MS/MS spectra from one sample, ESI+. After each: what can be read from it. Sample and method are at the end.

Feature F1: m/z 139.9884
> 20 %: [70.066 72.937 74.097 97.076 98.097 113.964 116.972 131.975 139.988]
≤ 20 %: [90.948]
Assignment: Reads as inorganic or metal-containing ion. This scan alone may not settle the call. RT = 6.0 min

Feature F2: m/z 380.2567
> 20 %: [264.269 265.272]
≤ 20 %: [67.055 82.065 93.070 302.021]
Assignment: The ion is C18H39NO5P+. This scan alone may not settle the call. Much of the strong signal is not assigned to this ion. RT = 5.5 min

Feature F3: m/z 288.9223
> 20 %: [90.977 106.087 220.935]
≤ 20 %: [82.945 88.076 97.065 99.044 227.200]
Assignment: Reads as inorganic or metal-containing ion. RT = 5.7 min

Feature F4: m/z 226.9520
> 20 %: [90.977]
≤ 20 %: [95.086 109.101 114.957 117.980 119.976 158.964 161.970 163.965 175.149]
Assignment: Probably not a sample metabolite as such: salt cluster ion, C3HO4F3Na3+. RT = 5.6 min

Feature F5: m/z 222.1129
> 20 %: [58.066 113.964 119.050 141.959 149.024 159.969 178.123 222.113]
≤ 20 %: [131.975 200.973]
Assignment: Best ion formula, uncertain: C12H16NO3+. RT = 5.5 min

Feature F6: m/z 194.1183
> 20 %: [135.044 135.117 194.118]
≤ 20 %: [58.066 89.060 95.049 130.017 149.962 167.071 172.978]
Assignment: Best ion formula, uncertain: C11H16NO2+. RT = 5.9 min.
Assigned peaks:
  58.066 = C3H8N+ loss of C8H8O2
  95.049 = C6H7O+ loss of C5H9NO
  135.044 = C8H7O2+ loss of C3H9N
  135.117 = C10H15+ loss of CHNO2
  194.118 = C11H16NO2+ (precursor)
Chance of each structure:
  (3-carboxyphenyl)methyl-trimethylazanium, C[N+](C)(C)Cc1cccc(C(=O)O)c1 as [M]+ (30%)
  (4-carboxyphenyl)methyl-trimethylazanium, C[N+](C)(C)Cc1ccc(C(=O)O)cc1 as [M]+ (17%)
  1,3-Benzodioxolylbutanamine, CCC(N)Cc1ccc2c(c1)OCO2 as [M+H]+ (7%)
  other (46%)

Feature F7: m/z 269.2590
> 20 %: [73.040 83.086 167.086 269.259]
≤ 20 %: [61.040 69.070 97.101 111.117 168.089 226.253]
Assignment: Best ion formula, uncertain: C16H33N2O+. This scan alone may not settle the call. RT = 5.4 min.
Assigned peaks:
  69.070 = C5H9+
  73.040 = C2H5N2O+ loss of C14H28
  83.086 = C6H11+ loss of C10H22N2O
  97.101 = C7H13+ loss of C9H20N2O
  111.117 = C8H15+ loss of C8H18N2O
  226.253 = C15H32N+ loss of HNCO
  269.259 = C16H33N2O+ (precursor)

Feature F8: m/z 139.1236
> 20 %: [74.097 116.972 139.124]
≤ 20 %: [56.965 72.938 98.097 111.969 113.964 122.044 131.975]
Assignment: Best ion formula, uncertain: C8H15N2+. The call may need more than this one scan. RT = 5.5 min

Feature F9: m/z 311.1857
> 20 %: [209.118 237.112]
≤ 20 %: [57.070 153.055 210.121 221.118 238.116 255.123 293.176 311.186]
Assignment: C17H27O5+; most likely C17H26O5 as [M+H]+. No structure assigned. RT = 5.6 min.
Assigned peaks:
  57.070 = C4H9+
  153.055 = C8H9O3+ loss of C9H18O2
  209.118 = C12H17O3+ loss of C5H10O2
  221.118 = C13H17O3+ loss of C4H10O2
  237.112 = C13H17O4+ loss of C4H10O
  255.123 = C13H19O5+ loss of C4H8
  293.176 = C17H25O4+ loss of H2O
  311.186 = C17H27O5+ (precursor)

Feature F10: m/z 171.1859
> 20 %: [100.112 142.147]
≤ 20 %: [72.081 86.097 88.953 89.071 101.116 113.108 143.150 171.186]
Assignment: C10H23N2+; most likely C10H22N2 as [M+H]+. No structure assigned. RT = 5.4 min.
Assigned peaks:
  72.081 = C4H10N+ loss of C6H13N
  86.097 = C5H12N+ loss of C5H11N
  100.112 = C6H14N+ loss of C4H9N
  113.108 = C6H13N2+ loss of C4H10
  171.186 = C10H23N2+ (precursor)
Chance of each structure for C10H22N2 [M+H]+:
  N,N,N',N'-tetraethylethene-1,2-diamine, CCN(C=CN(CC)CC)CC (16%)
  other (84%)

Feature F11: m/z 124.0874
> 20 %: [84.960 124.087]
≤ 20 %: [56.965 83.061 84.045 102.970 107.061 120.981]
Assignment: Best ion formula, uncertain: C6H10N3+. May be an in-source fragment. RT = 5.9 min

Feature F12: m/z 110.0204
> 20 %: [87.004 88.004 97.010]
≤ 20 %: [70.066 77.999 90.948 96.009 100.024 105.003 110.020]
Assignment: Probably not a sample metabolite as such: magnesium adduct ion, MgC2H4N3O+. RT = 5.7 min

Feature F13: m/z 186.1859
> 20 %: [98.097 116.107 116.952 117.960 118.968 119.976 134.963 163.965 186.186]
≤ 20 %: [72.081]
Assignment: C11H24NO+; most likely C11H23NO as [M+H]+. No structure assigned. Much of the strong signal is not assigned to this ion. RT = 6.0 min

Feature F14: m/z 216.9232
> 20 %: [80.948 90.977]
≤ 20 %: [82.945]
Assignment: Probably not a sample metabolite as such: salt cluster ion, C2O2ClF3Na3+. RT = 5.9 min

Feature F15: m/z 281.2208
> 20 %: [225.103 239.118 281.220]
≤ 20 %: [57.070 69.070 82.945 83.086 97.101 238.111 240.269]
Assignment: Fragments with one fitting formula: 97.101 C7H13+, 83.086 C6H11+, 69.070 C5H9+, 57.070 C4H9+. RT = 5.5 min

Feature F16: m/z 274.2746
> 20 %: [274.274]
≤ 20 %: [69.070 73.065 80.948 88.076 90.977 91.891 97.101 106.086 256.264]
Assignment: The ion is C16H36NO2+. RT = 5.7 min.
Assigned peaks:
  69.070 = C5H9+
  73.065 = C4H9O+
  88.076 = C4H10NO+ loss of C12H26O
  97.101 = C7H13+ loss of C9H23NO2
  106.086 = C4H12NO2+ loss of C12H24
  256.264 = C16H34NO+ loss of H2O
  274.274 = C16H36NO2+ (precursor)
Chance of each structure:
  Palmitic acid, CCCCCCCCCCCCCCCC(=O)O as [M+NH4]+ (13%)
  Lauryldiethanolamine, CCCCCCCCCCCCN(CCO)CCO as [M+H]+ (10%)
  other (77%)

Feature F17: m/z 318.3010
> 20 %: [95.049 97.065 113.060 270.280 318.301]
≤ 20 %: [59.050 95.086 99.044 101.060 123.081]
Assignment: Best ion formula, uncertain: C18H40NO3+. RT = 5.4 min.
Assigned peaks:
  59.050 = C3H7O+
  95.049 = C6H7O+
  95.086 = C7H11+
  97.065 = C6H9O+
  99.044 = C5H7O2+
  101.060 = C5H9O2+
  113.060 = C6H9O2+
  123.081 = C8H11O+ loss of C10H29NO2
  270.280 = C17H36NO+ loss of CH4O2
  318.301 = C18H40NO3+ (precursor)

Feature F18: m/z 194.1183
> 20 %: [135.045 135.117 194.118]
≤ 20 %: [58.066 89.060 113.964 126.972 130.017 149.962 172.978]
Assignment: Best ion formula, uncertain: C11H16NO2+. RT = 5.6 min.
Assigned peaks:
  58.066 = C3H8N+ loss of C8H8O2
  135.045 = C8H7O2+ loss of C3H9N
  135.117 = C10H15+ loss of CHNO2
  194.118 = C11H16NO2+ (precursor)
Chance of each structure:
  (3-carboxyphenyl)methyl-trimethylazanium, C[N+](C)(C)Cc1cccc(C(=O)O)c1 as [M]+ (34%)
  (4-carboxyphenyl)methyl-trimethylazanium, C[N+](C)(C)Cc1ccc(C(=O)O)cc1 as [M]+ (12%)
  1,3-Benzodioxolylbutanamine, CCC(N)Cc1ccc2c(c1)OCO2 as [M+H]+ (5%)
  other (49%)

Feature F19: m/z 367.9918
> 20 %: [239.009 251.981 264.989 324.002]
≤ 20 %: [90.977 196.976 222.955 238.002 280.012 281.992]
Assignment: Reads as metal adduct ion. RT = 5.8 min

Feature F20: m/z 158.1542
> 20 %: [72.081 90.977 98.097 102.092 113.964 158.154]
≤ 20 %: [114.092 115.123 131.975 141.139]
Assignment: C9H20NO+; most likely C9H19NO as [M+H]+. No structure assigned. RT = 5.8 min

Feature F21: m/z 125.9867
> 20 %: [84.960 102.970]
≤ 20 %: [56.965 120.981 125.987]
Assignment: Probably not a sample metabolite as such: calcium adduct ion, CaC3H4NO2+. RT = 5.5 min

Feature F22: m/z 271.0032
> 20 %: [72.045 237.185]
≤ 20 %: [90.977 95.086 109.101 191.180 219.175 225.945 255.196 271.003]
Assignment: C10H11N2OS3+; most likely C10H10N2OS3 as [M+H]+. No structure assigned. RT = 5.6 min.
Assigned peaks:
  72.045 = C3H6NO+ loss of C7H5NS3
  271.003 = C10H11N2OS3+ (precursor)
Chance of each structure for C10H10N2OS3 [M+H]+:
  CN(C)C(=O)SSc1nc2ccccc2s1 (in silico) (20%)
  other (80%)

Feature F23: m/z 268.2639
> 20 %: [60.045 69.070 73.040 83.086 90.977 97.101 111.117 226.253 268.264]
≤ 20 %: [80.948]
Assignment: Best ion formula, uncertain: C17H34NO+. The call may need more than this one scan. RT = 5.6 min.
Assigned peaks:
  60.045 = C2H6NO+
  69.070 = C5H9+ loss of C12H25NO
  83.086 = C6H11+ loss of C11H23NO
  97.101 = C7H13+ loss of C10H21NO
  111.117 = C8H15+ loss of C9H19NO
  226.253 = C15H32N+ loss of C2H2O
  268.264 = C17H34NO+ (precursor)

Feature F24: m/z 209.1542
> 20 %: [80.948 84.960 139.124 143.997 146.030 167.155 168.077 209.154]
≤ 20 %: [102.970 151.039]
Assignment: Best ion formula, uncertain: C13H21O2+. The call may need more than this one scan. Much of the strong signal is not assigned to this ion. RT = 5.9 min

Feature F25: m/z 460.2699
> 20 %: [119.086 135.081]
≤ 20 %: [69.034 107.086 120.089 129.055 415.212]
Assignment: Fragments with one fitting formula: 135.081 C9H11O+, 119.086 C9H11+. RT = 5.7 min

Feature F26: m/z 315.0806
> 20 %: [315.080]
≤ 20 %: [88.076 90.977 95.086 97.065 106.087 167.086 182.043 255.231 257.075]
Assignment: [M+Na]+ of C10H16N2O8; best candidate, uncertain: EDTA, O=C(O)CN(CCN(CC(=O)O)CC(=O)O)CC(=O)O. Likely class: Carboxylic acids and derivatives. RT = 5.5 min.
Assigned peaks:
  88.076 = C4H10NO+
  95.086 = C7H11+
  97.065 = C6H9O+
  106.087 = C4H12NO2+
  182.043 = C6H9NNaO4+ loss of C4H7NO4
  257.075 = C8H14N2NaO6+ loss of C2H2O2
  315.080 = C10H16N2NaO8+ (precursor)
Chance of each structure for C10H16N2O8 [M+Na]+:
  EDTA, O=C(O)CN(CCN(CC(=O)O)CC(=O)O)CC(=O)O (63%)
  C=C(OO)N(CCN(CC(=O)O)CC(=O)O)C(=C)OO (4%)
  other (33%)

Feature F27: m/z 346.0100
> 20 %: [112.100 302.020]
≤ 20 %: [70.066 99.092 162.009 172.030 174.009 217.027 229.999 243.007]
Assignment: Precursor loses CO2 to 302.020. Fragments with one fitting formula: 99.092 C5H11N2+, 70.066 C4H8N+. Possible markers: 70.066 (proline immonium). RT = 5.6 min

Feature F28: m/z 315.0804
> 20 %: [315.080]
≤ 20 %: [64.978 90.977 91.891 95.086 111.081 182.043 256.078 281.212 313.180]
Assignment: Tentatively EDTA, O=C(O)CN(CCN(CC(=O)O)CC(=O)O)CC(=O)O or a related isomer (C10H16N2O8, [M+Na]+). RT = 5.9 min

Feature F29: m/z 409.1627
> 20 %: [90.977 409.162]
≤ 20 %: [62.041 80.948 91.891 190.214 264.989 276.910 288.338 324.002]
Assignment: Best ion formula, uncertain: C22H26NaO6+. This scan alone may not settle the call. RT = 5.4 min

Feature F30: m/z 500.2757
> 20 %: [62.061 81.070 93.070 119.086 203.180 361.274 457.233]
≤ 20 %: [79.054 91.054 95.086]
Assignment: C23H44NNaO7P+; most likely C23H44NO7P as [M+Na]+. No structure assigned. Likely class: Glycerophospholipids. RT = 5.9 min.
Assigned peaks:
  62.061 = C2H8NO+
  79.054 = C6H7+
  81.070 = C6H9+
  91.054 = C7H7+
  93.070 = C7H9+
  95.086 = C7H11+
  119.086 = C9H11+
  203.180 = C15H23+
  457.233 = C21H39NaO7P+ loss of C2H5N

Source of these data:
Organism: Rattus norvegicus
Acquired on: Q Exactive
Sex: male
Project: Nicotine Feeding Response Metabolomics
Accession: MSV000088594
